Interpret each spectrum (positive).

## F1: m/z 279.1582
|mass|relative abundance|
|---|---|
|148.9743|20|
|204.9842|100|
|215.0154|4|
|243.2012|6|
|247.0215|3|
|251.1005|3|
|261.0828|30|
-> The ion is C16H23O4+. A better scan would help confirm this. Some main peaks are unassigned, so the spectrum may be mixed. Observed at 192 s.

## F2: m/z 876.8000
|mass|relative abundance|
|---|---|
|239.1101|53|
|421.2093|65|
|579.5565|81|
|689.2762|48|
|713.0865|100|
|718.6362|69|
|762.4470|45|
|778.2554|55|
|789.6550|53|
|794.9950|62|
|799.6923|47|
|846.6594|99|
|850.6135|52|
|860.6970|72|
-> Best ion formula, uncertain: C55H106NO6+. A better scan would help confirm this. Some main peaks are unassigned, so the spectrum may be mixed. Observed at 200 s.

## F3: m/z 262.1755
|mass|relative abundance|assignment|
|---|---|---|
|116.0704|35|C5H10NO2+ (C6H14N2O2 lost)|
|130.0859|7|C6H12NO2+ (C5H12N2O2 lost)|
|133.0966|1|C5H13N2O2+ (C6H11NO2 lost)|
|155.1176|1||
|187.1441|1||
|198.1229|16|C9H16N3O2+ (C2H8O2 lost)|
|230.1490|30|C10H20N3O3+ (CH4O lost)|
|245.1489|4|C11H21N2O4+ (NH3 lost)|
|262.1755|100|precursor|
-> Likely formula C11H23N3O4 ([M+H]+, ion C11H24N3O4+). Likely class: Carboxylic acids and derivatives. Confidence 0.88. Observed at 206 s.
Structure candidates for C11H23N3O4 [M+H]+, most likely first: COC(=O)NCCCCNCCCNC(=O)OC (in silico) 22%; something else 78%

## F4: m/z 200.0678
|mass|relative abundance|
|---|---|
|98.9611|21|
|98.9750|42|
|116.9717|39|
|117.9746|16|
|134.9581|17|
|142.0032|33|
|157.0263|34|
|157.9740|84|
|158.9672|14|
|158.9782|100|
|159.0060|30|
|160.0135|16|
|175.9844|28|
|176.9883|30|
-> Unknown. Observed at 208 s.

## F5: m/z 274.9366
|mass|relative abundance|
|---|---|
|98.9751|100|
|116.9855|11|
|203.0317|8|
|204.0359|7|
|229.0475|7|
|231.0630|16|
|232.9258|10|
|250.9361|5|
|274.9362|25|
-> Likely inorganic or metal-containing ion. Confidence 0.80. Observed at 213 s.

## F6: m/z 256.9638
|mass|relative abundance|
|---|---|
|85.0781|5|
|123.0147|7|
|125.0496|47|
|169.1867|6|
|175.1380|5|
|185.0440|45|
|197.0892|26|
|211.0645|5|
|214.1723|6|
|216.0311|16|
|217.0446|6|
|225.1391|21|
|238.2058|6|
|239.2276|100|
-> Likely inorganic or metal-containing ion. A better scan would help confirm this. Confidence 0.78. Observed at 218 s.

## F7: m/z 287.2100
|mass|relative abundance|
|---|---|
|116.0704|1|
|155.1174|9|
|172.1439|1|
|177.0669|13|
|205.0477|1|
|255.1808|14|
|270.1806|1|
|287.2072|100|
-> Fragments with one fitting formula: 155.1174 C8H15N2O+. Observed at 222 s.

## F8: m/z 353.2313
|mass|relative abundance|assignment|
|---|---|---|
|93.0698|32|C7H9+|
|101.0594|64|C5H9O2+|
|111.0436|100|C6H7O2+|
|119.0838|16||
|127.0152|20||
|129.0543|36|C6H9O3+|
|157.1001|14|C12H13+ (C8H20O5 lost)|
|181.0861|16|C10H13O3+ (C10H20O2 lost)|
|185.0958|13|C13H13O+ (C7H20O4 lost)|
|189.1626|50|C14H21+ (C6H12O5 lost)|
|207.1728|18|C14H23O+ (C6H10O4 lost)|
|317.2102|28|C20H29O3+ (2 H2O lost)|
|321.1885|16||
|330.9206|12||
-> Best ion formula, uncertain: C20H33O5+. Confidence 0.69. Observed at 226 s.

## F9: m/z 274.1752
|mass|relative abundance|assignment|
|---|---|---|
|116.0704|19|C5H10NO2+ (C7H14N2O2 lost)|
|128.0703|54|C6H10NO2+ (C6H14N2O2 lost)|
|130.0860|14|C6H12NO2+ (C6H12N2O2 lost)|
|173.1279|100|C8H17N2O2+ (C4H7NO2 lost)|
|185.1279|11|C9H17N2O2+ (C3H7NO2 lost)|
|199.1434|4||
|203.0318|5||
|242.1492|7|C11H20N3O3+ (CH4O lost)|
|274.1754|94|precursor|
-> Best ion formula, uncertain: C12H24N3O4+. Confidence 0.80. Observed at 228 s.

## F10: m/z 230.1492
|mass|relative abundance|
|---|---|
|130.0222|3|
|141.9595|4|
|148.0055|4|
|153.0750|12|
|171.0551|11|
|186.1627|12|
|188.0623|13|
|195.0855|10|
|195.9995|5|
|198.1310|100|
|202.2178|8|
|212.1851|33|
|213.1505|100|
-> The ion is C10H20N3O3+. A better scan would help confirm this. Some main peaks are unassigned, so the spectrum may be mixed. Observed at 236 s.

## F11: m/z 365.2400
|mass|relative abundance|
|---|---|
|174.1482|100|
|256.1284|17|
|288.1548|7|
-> Tentative formulas, best first: C20H33N2O4+, score 0.08. Observed at 239 s.

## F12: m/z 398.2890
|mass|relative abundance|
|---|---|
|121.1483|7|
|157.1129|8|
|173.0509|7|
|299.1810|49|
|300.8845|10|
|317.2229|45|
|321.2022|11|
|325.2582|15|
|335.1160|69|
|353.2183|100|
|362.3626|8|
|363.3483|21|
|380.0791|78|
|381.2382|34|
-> Best ion formula, uncertain: C22H40NO5+. A better scan would help confirm this. Some main peaks are unassigned, so the spectrum may be mixed. Observed at 244 s.

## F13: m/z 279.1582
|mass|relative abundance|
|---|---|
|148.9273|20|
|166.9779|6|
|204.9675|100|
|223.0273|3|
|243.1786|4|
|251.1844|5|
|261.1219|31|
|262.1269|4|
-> The ion is C16H23O4+. A better scan would help confirm this. Some main peaks are unassigned, so the spectrum may be mixed. Observed at 252 s.

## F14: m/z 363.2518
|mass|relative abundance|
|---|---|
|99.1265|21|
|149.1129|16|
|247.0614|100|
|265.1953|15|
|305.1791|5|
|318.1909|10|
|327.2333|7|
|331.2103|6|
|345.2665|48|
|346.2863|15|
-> Best ion formula, uncertain: C22H35O4+. A better scan would help confirm this. Some main peaks are unassigned, so the spectrum may be mixed. Observed at 253 s.

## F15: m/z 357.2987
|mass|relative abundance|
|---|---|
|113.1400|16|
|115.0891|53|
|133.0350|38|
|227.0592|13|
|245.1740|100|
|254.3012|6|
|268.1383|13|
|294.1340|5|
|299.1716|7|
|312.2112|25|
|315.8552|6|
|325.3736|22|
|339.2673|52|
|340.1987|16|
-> Best ion formula, uncertain: C21H41O4+. Some main peaks are unassigned, so the spectrum may be mixed. Observed at 263 s.

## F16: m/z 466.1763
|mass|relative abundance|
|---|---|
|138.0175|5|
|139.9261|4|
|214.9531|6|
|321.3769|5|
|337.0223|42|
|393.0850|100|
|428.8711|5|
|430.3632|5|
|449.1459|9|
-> Tentative formulas, best first: C28H24N3O4+, score 0.12. Observed at 297 s.

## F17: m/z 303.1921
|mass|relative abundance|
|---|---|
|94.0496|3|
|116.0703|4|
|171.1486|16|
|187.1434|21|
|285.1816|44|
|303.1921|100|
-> Precursor loses H2O to 285.1816. Fragments with one fitting formula: 116.0703 C5H10NO2+. Observed at 305 s.

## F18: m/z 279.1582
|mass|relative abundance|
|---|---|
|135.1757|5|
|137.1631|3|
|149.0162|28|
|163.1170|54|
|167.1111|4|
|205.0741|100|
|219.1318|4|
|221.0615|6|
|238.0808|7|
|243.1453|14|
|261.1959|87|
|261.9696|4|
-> The ion is C16H23O4+. A better scan would help confirm this. Some main peaks are unassigned, so the spectrum may be mixed. Observed at 314 s.

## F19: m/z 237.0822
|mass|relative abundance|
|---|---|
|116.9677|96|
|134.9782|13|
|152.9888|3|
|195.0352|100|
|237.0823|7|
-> Likely calcium adduct ion: CaC8H21O3S+. Confidence 0.93. Observed at 340 s.

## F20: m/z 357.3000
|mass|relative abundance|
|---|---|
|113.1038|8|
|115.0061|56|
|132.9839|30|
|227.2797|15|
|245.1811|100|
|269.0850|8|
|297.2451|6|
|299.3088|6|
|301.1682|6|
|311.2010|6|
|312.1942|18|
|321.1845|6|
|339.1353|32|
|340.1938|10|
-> Best ion formula, uncertain: C21H41O4+. A better scan would help confirm this. Some main peaks are unassigned, so the spectrum may be mixed. Observed at 355 s.

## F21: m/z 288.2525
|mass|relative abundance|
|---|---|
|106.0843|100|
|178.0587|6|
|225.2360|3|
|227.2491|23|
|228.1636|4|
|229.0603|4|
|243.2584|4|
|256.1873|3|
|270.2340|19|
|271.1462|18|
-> Best ion formula, uncertain: C16H34NO3+. Some main peaks are unassigned, so the spectrum may be mixed. Observed at 362 s.

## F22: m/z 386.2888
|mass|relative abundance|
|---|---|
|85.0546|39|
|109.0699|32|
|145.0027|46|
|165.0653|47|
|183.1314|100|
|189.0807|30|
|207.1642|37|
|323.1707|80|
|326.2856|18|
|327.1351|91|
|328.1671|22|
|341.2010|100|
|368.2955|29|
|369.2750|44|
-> Best ion formula, uncertain: C21H40NO5+. A better scan would help confirm this. Some main peaks are unassigned, so the spectrum may be mixed. Observed at 371 s.

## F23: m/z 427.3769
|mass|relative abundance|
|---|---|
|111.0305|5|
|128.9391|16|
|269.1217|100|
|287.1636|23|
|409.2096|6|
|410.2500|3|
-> The ion is C26H51O4+. A better scan would help confirm this. Some main peaks are unassigned, so the spectrum may be mixed. Observed at 381 s.

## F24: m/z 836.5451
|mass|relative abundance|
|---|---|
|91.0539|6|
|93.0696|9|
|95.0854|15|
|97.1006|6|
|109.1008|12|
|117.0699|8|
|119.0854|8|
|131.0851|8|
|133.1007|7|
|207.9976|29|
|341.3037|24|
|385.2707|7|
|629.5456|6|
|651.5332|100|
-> Fragments with one fitting formula: 133.1007 C10H13+, 131.0851 C10H11+, 119.0854 C9H11+, 117.0699 C9H9+, 109.1008 C8H13+, 97.1006 C7H13+, 95.0854 C7H11+, 93.0696 C7H9+, 91.0539 C7H7+. Observed at 387 s.

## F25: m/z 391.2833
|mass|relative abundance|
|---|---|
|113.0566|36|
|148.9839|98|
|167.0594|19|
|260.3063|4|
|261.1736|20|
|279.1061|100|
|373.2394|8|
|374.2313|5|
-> Best ion formula, uncertain: C24H39O4+. A better scan would help confirm this. Some main peaks are unassigned, so the spectrum may be mixed. Observed at 394 s.

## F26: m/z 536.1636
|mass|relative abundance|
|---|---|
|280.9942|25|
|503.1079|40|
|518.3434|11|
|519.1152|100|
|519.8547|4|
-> Likely siloxane background ion. A better scan would help confirm this. Confidence 0.93. Observed at 396 s.

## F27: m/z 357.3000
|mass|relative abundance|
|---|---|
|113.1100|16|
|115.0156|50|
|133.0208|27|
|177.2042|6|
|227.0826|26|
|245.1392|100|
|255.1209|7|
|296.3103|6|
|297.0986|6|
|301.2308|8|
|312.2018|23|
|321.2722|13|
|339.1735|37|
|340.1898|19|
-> Best ion formula, uncertain: C21H41O4+. A better scan would help confirm this. Some main peaks are unassigned, so the spectrum may be mixed. Observed at 416 s.

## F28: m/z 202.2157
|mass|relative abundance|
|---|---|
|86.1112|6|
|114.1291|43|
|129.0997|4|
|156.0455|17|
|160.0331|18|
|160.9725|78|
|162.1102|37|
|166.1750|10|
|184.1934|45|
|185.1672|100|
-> Best ion formula, uncertain: C12H28NO+. Some main peaks are unassigned, so the spectrum may be mixed. Observed at 421 s.

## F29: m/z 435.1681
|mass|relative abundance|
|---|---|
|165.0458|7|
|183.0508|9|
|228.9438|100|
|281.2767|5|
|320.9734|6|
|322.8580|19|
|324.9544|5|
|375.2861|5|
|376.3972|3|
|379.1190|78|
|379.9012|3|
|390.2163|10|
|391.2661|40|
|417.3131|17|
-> Best ion formula, uncertain: C19H33O7P2+. A better scan would help confirm this. Observed at 423 s.

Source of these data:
Source: Mus musculus
Acquired on: LTQ Orbitrap Velos
This injection: time: 2 days; method: lipidomics LC-MS/MS positive mode, LTQ Orbitrap Velos; material: lung
Dataset: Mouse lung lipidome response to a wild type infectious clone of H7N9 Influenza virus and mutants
